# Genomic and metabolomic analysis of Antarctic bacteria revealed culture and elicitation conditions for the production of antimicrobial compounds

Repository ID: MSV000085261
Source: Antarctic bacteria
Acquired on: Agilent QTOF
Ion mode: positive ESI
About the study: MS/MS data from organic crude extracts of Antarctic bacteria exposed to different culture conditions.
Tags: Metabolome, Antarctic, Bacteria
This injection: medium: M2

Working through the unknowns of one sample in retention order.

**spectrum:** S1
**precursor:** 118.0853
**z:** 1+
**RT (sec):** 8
[55.9337, 27]
[58.0638, 100] "C3H8N+ (C2H4O2 lost)"
[63.0208, 14]
[67.0242, 5]
Annotation: Ion formula C5H12NO2+; adduct and structure open. This scan alone may not settle the call. Confidence 0.96.

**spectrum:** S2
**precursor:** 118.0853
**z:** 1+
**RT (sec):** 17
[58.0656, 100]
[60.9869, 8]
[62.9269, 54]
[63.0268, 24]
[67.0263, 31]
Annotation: Ion formula C5H12NO2+; adduct and structure open. Much of the strong signal is not assigned to this ion.

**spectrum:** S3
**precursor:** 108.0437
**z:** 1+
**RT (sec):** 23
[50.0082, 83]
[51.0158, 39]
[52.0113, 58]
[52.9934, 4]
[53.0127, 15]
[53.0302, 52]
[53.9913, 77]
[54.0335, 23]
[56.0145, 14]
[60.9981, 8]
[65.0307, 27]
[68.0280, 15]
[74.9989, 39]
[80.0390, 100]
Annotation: Ion formula C6H6NO+; adduct and structure open. This scan alone may not settle the call. Much of the strong signal is not assigned to this ion.

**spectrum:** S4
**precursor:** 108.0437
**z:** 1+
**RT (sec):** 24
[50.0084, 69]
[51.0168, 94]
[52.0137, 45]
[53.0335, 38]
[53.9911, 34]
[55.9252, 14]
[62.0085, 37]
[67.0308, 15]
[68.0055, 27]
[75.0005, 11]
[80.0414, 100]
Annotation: Ion formula C6H6NO+; adduct and structure open. This scan alone may not settle the call. Much of the strong signal is not assigned to this ion.

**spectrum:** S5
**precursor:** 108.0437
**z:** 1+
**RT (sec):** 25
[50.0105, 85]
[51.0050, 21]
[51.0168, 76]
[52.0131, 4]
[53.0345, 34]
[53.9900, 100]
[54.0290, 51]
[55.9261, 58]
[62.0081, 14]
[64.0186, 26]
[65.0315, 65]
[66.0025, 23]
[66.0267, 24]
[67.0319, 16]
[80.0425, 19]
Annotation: Ion formula C6H6NO+; adduct and structure open. This scan alone may not settle the call. Much of the strong signal is not assigned to this ion.

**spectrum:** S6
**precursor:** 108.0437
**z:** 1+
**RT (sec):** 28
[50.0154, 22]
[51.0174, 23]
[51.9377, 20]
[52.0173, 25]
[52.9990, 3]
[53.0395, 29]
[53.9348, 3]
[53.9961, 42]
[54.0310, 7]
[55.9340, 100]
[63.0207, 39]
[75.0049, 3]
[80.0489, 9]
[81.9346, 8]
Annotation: C6H6NO+; most likely C6H5NO as [M+H]+. No structure assigned. Much of the strong signal is not assigned to this ion.

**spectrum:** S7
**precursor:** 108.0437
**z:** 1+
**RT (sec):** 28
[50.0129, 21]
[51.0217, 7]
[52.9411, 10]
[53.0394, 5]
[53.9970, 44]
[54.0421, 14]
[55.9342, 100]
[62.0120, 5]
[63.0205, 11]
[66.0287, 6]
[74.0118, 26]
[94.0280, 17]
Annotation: Ion formula C6H6NO+; adduct and structure open. This scan alone may not settle the call. Much of the strong signal is not assigned to this ion.

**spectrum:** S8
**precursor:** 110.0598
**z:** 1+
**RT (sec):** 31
[50.0133, 21]
[51.0216, 10] "C4H3+ (C2H5NO lost)"
[53.0025, 33] "C3HO+ (C3H7N lost)"
[53.9961, 100] "C2NO+ (C4H8 lost)"
[54.0310, 18]
[55.9338, 59]
[57.9328, 10]
[67.0335, 32]
Annotation: Best ion formula, uncertain: C6H8NO+. Confidence 0.89.

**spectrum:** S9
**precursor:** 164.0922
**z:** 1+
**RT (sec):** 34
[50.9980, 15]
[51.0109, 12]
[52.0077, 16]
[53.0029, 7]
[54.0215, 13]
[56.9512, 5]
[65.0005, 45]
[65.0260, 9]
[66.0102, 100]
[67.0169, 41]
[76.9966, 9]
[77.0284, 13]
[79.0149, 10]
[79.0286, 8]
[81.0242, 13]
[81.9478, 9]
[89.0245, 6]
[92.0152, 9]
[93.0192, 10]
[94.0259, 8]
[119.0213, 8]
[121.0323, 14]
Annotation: C7H10N5+; most likely C7H9N5 as [M+H]+. No structure assigned. Much of the strong signal is not assigned to this ion.

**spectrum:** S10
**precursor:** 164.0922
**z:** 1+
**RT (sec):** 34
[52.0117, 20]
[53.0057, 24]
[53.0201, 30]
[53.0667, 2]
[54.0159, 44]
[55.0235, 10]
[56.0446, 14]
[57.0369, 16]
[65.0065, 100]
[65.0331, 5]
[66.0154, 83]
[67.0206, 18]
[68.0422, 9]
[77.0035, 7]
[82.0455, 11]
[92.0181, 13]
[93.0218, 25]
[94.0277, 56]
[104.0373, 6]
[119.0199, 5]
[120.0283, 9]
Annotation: Best ion formula, uncertain: C7H10N5+. This scan alone may not settle the call. Much of the strong signal is not assigned to this ion.

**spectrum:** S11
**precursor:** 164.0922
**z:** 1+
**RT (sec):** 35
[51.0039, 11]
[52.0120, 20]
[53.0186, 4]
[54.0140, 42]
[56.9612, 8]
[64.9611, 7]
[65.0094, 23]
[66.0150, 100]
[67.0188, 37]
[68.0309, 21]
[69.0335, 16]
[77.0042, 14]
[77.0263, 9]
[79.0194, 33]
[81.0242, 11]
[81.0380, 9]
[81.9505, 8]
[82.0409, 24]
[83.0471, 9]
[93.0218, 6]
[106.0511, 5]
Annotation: Ion formula C7H10N5+; adduct and structure open. This scan alone may not settle the call. Much of the strong signal is not assigned to this ion.

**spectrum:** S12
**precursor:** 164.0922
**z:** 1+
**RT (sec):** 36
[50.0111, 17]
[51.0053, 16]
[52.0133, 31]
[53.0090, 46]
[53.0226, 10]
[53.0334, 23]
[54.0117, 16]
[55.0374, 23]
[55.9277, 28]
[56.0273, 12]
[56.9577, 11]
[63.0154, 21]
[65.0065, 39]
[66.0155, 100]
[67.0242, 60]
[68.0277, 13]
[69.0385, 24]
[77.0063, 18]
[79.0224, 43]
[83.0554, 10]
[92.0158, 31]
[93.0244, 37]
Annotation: Best ion formula, uncertain: C7H10N5+. This scan alone may not settle the call. Much of the strong signal is not assigned to this ion.

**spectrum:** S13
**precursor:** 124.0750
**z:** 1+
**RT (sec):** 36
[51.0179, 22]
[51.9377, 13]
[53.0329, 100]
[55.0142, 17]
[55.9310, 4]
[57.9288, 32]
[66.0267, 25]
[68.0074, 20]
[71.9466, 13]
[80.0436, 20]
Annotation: Ion formula C7H10NO+; adduct and structure open. This scan alone may not settle the call. Much of the strong signal is not assigned to this ion.

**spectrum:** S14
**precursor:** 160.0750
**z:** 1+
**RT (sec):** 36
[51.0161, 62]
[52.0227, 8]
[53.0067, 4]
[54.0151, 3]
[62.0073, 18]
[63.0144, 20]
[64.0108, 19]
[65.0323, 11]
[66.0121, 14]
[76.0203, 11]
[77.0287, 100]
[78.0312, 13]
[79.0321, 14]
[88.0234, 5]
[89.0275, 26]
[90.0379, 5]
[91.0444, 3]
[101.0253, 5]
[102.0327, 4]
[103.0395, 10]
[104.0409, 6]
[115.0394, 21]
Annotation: Best ion formula, uncertain: C10H10NO+. Much of the strong signal is not assigned to this ion.

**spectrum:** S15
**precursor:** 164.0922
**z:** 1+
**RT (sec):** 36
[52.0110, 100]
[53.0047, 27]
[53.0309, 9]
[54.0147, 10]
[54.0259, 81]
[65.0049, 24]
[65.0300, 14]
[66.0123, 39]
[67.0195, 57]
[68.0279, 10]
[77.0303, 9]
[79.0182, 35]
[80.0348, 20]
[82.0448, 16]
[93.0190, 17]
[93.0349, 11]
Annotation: Ion formula C7H10N5+; adduct and structure open. This scan alone may not settle the call. Much of the strong signal is not assigned to this ion.

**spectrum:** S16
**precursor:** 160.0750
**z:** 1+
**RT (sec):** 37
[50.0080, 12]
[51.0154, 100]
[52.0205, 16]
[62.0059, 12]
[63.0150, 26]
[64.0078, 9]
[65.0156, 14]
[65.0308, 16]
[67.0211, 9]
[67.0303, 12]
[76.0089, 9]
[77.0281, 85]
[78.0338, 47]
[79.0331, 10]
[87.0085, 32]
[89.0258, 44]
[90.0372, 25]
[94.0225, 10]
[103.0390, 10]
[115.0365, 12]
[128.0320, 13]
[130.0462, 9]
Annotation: Ion formula C10H10NO+; adduct and structure open. This scan alone may not settle the call. Much of the strong signal is not assigned to this ion.

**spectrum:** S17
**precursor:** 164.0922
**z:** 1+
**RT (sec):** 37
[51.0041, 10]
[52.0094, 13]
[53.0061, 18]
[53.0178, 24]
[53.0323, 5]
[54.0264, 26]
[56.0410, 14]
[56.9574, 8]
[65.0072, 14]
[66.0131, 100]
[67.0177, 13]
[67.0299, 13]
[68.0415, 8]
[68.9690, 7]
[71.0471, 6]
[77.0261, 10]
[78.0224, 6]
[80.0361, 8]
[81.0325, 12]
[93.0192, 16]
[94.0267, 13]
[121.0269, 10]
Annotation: Ion formula C7H10N5+; adduct and structure open. This scan alone may not settle the call. Much of the strong signal is not assigned to this ion.

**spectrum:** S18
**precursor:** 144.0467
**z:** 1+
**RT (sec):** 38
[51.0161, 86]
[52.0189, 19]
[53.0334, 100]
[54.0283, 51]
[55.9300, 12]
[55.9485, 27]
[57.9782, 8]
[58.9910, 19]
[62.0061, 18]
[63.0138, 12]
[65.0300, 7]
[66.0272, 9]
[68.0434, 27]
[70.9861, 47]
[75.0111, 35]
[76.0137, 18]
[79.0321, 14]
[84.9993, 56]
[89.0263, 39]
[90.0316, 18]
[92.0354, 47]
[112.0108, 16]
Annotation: Best ion formula, uncertain: C6H10NOS+. This scan alone may not settle the call. Much of the strong signal is not assigned to this ion.

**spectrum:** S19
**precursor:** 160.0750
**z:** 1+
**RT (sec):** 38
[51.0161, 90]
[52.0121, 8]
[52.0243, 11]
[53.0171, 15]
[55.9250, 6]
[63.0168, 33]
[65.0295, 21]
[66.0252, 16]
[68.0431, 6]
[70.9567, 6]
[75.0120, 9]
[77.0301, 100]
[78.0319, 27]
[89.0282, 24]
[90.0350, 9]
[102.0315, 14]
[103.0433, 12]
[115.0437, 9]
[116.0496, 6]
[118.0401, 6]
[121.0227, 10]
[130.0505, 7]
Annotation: Best ion formula, uncertain: C10H10NO+. Much of the strong signal is not assigned to this ion.

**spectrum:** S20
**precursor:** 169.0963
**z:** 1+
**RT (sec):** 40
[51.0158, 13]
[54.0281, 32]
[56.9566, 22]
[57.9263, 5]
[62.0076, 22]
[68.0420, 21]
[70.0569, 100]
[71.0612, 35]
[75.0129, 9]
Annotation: Best ion formula, uncertain: C8H13N2O2+. This scan alone may not settle the call. Much of the strong signal is not assigned to this ion.

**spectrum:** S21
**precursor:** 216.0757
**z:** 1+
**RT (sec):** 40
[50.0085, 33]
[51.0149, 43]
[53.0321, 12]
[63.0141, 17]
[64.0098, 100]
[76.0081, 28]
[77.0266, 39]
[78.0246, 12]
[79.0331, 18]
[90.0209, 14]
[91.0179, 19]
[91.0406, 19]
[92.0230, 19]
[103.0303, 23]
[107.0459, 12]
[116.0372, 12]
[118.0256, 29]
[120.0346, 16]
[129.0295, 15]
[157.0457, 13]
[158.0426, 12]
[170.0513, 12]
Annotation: Best ion formula, uncertain: C11H10N3O2+. This scan alone may not settle the call. Much of the strong signal is not assigned to this ion.

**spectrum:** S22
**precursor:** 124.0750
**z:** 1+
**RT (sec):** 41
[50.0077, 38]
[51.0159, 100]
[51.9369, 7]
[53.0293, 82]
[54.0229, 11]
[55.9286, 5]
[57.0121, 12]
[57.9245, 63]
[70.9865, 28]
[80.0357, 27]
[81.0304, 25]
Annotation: Ion formula C7H10NO+; adduct and structure open. Much of the strong signal is not assigned to this ion.
